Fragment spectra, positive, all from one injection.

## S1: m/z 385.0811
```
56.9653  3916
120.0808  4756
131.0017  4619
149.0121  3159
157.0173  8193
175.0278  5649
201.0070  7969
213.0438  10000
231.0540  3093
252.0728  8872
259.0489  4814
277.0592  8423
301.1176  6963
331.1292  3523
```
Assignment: Fragments with one fitting formula: 120.0808 C8H10N+. Candidate ion formulas, none certain: C14H17N4O7S+ (score 0.32, explains 81%). Retention time: 0.6 min.

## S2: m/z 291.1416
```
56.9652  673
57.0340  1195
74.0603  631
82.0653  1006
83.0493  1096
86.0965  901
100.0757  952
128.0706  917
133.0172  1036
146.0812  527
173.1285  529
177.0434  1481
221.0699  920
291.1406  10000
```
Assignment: Fragments with one fitting formula: 83.0493 C5H7O+, 82.0653 C5H8N+, 57.0340 C3H5O+. Retention time: 0.6 min.

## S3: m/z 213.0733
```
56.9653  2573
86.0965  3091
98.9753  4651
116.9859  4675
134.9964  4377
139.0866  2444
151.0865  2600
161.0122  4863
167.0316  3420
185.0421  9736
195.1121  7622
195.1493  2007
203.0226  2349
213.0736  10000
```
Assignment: Precursor loses C2H4 to 185.0421, C2H6O to 167.0316. Fragments with one fitting formula: 139.0866 C7H11N2O+. Retention time: 0.6 min.

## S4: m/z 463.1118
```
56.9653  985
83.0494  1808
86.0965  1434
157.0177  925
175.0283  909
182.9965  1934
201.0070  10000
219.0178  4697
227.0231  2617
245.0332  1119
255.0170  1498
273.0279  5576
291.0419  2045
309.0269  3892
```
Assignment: Fragments with one fitting formula: 86.0965 C5H12N+, 83.0494 C5H7O+. Retention time: 0.7 min.

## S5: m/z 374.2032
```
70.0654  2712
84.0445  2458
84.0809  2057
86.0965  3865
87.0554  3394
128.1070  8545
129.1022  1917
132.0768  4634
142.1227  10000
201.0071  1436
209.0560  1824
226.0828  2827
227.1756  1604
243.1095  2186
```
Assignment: Best ion formula, uncertain: C15H28N5O6+. Estimated probability 0.59. Retention time: 0.7 min.
Chance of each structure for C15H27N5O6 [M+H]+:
- Asn-Gln-Leu, CC(C)CC(NC(=O)C(CCC(N)=O)NC(=O)C(N)CC(N)=O)C(=O)O (14%)
- Asn-Gln-Ile, CCC(C)C(NC(=O)C(CCC(N)=O)NC(=O)C(N)CC(N)=O)C(=O)O (7%)
- Gln-Asn-Leu, CC(C)CC(NC(=O)C(CC(N)=O)NC(=O)C(N)CCC(N)=O)C(=O)O (5%)
- other (74%)

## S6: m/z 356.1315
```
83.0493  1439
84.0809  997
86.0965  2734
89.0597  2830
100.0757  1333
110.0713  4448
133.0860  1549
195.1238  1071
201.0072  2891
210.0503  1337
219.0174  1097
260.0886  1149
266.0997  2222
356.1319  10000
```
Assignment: Best ion formula, uncertain: C16H22NO8+. This scan alone may not settle the call. Estimated probability 0.65. Retention time: 0.7 min.

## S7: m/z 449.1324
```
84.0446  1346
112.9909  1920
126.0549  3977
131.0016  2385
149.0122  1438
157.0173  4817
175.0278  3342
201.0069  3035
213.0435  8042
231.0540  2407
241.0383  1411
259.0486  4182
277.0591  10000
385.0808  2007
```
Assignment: Fragments with one fitting formula: 126.0549 C6H8NO2+, 84.0446 C4H6NO+. Retention time: 0.7 min.

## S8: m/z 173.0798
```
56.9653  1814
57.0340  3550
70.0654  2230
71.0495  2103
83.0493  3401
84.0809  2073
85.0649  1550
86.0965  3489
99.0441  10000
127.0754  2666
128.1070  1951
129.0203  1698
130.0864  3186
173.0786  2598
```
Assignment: Precursor loses CH2O2 to 127.0754. Fragments with one fitting formula: 99.0441 C5H7O2+, 83.0493 C5H7O+, 57.0340 C3H5O+. Retention time: 0.7 min.

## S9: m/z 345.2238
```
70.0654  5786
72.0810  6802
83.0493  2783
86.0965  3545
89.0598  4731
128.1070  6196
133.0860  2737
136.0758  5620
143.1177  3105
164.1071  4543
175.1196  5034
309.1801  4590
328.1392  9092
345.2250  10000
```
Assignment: Best ion formula, uncertain: C14H29N6O4+. This scan alone may not settle the call. Estimated probability 0.72. Retention time: 0.7 min.

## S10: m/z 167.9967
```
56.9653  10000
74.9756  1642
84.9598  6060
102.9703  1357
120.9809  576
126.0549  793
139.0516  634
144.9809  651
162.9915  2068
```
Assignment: Likely calcium adduct ion: CaC5H6NO3+. Estimated probability 0.73. Retention time: 0.7 min.

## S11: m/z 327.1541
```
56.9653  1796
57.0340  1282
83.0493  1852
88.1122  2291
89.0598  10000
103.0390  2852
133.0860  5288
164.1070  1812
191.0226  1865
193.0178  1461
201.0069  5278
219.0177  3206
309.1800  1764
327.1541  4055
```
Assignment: Best ion formula, uncertain: C15H23N2O6+. This ion alone may not settle the call. Estimated probability 0.71. Retention time: 0.7 min.

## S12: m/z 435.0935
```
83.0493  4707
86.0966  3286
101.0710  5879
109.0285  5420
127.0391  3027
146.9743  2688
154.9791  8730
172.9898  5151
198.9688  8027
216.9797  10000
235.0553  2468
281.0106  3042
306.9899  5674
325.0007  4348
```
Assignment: Likely iron adduct ion: FeC14H25N3O9+. Estimated probability 0.55. Retention time: 0.7 min.

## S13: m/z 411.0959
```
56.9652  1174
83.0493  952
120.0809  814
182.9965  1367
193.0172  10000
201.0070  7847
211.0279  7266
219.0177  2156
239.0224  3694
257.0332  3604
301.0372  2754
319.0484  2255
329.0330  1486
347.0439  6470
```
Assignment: Fragments with one fitting formula: 120.0809 C8H10N+, 83.0493 C5H7O+. Candidate ion formulas, none certain: C16H19N4O7S+ (score 0.30, explains 91%). Retention time: 0.7 min.

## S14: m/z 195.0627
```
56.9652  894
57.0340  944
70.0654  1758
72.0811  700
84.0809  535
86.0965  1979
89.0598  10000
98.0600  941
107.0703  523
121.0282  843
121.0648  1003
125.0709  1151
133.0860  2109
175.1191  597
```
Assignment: Fragments with one fitting formula: 125.0709 C6H9N2O+, 89.0598 C4H9O2+, 57.0340 C3H5O+. Retention time: 0.7 min.

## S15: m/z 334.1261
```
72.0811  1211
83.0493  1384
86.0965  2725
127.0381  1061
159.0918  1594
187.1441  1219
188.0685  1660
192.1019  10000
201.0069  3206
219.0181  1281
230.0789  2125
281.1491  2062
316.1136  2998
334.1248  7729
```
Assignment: Precursor loses C6H10O4 to 188.0685. Tentatively Domoic acid, CC(=CC=CC(C)C(=O)O)C1CNC(C(=O)O)C1CC(=O)O (C15H21NO6, [M+Na]+). Class: Carboxylic acids and derivatives. Estimated probability 0.58. Retention time: 0.8 min.
Chance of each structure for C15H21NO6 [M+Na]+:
- Domoic acid, CC(=CC=CC(C)C(=O)O)C1CNC(C(=O)O)C1CC(=O)O (58%)
- other (42%)

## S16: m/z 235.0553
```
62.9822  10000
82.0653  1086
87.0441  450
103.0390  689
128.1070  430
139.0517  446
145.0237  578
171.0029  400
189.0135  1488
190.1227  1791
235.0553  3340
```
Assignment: Precursor loses C2H6O to 189.0135. Fragments with one fitting formula: 103.0390 C4H7O3+, 82.0653 C5H8N+. Retention time: 0.8 min.

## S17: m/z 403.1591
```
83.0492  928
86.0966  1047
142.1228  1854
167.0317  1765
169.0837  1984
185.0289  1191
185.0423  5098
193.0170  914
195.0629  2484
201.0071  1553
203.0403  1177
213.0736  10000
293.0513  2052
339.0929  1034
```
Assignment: Fragments with one fitting formula: 142.1228 C8H16NO+, 86.0966 C5H12N+, 83.0492 C5H7O+. Retention time: 0.8 min.

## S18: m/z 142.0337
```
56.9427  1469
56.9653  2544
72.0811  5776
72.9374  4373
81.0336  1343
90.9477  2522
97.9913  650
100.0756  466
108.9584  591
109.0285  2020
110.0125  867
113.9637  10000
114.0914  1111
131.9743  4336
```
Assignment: Fragments with one fitting formula: 81.0336 C5H5O+. Retention time: 0.8 min.

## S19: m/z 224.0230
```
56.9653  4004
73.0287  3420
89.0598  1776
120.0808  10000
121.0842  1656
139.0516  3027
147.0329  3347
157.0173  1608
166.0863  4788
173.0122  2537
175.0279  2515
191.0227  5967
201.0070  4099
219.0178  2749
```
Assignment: Likely calcium adduct ion: CaC8H10NO4+. Estimated probability 0.51. Retention time: 0.9 min.

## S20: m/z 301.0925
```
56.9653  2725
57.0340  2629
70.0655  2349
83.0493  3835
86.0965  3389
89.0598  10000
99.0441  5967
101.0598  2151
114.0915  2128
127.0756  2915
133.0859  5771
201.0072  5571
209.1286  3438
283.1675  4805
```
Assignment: Fragments with one fitting formula: 99.0441 C5H7O2+, 89.0598 C4H9O2+, 83.0493 C5H7O+. Candidate ion formulas, none certain: C14H13N4O4+ (score 0.26, explains 77%). Retention time: 0.9 min.

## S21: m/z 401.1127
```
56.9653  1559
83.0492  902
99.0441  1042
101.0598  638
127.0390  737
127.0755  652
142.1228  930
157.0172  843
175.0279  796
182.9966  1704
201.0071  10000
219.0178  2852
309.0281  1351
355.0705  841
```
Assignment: Fragments with one fitting formula: 142.1228 C8H16NO+, 99.0441 C5H7O2+, 83.0492 C5H7O+. Candidate ion formulas, none certain: C15H21N4O7S+ (score 0.12, explains 89%). Retention time: 0.9 min.

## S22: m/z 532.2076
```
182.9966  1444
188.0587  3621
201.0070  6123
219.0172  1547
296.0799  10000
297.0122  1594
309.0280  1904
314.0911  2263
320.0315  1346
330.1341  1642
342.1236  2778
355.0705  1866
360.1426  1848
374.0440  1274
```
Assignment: No annotation. Retention time: 0.9 min.

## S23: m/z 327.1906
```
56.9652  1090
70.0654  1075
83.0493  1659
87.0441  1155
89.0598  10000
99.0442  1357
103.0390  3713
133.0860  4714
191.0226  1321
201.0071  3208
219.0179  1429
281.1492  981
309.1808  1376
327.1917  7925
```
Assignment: Precursor loses H2O to 309.1808. Best ion formula, uncertain: C16H27N2O5+. This ion alone may not settle the call. Estimated probability 0.66. Retention time: 0.9 min.

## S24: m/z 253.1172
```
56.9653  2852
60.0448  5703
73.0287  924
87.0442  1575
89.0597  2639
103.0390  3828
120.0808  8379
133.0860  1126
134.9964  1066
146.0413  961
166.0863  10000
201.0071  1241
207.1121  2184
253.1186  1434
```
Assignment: Precursor loses CH2O2 to 207.1121. [M+H]+ of C12H16N2O4; probably Ser-phe, NC(CO)C(=O)NC(Cc1ccccc1)C(=O)O or a near isomer. Class: Carboxylic acids and derivatives. Estimated probability 0.75. Retention time: 0.9 min.
Chance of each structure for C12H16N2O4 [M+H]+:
- Ser-phe, NC(CO)C(=O)NC(Cc1ccccc1)C(=O)O (75%)
- other (25%)

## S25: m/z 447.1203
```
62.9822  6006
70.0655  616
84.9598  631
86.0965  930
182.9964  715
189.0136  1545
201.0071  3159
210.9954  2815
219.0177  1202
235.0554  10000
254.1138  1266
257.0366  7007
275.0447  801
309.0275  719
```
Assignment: Fragments with one fitting formula: 86.0965 C5H12N+, 70.0655 C4H8N+. Retention time: 1.0 min.

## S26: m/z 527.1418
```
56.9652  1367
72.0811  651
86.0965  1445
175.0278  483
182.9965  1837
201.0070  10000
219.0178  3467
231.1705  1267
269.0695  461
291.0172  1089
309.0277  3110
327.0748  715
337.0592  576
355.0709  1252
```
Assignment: Fragments with one fitting formula: 86.0965 C5H12N+, 72.0811 C4H10N+. Retention time: 1.0 min.

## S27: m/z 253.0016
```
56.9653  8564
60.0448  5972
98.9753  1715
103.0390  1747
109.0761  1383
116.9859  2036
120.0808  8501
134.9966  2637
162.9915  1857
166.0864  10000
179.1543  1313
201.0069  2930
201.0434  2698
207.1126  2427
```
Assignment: Fragments with one fitting formula: 103.0390 C4H7O3+. Retention time: 1.0 min.

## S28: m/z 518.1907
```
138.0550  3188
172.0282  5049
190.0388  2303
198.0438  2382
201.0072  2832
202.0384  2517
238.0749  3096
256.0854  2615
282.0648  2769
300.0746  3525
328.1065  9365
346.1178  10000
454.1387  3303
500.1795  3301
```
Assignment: Precursor loses H2O to 500.1795. Fragments with one fitting formula: 138.0550 C7H8NO2+. Retention time: 1.0 min.

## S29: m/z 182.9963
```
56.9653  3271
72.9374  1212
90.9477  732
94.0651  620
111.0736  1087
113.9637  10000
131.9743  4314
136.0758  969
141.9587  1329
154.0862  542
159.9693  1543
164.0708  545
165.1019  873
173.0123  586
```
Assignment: Likely iron adduct ion: FeC4H7N4O+. Estimated probability 0.87. Retention time: 1.0 min.

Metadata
Species: Homo sapiens
MS platform: Q Exactive
Study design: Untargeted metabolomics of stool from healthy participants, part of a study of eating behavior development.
Sample: material: stool; clinical group: healthy; method: C18 RP-UHPLC, Q Exactive, positive mode; extract: ethanol-water (9:1)
Study: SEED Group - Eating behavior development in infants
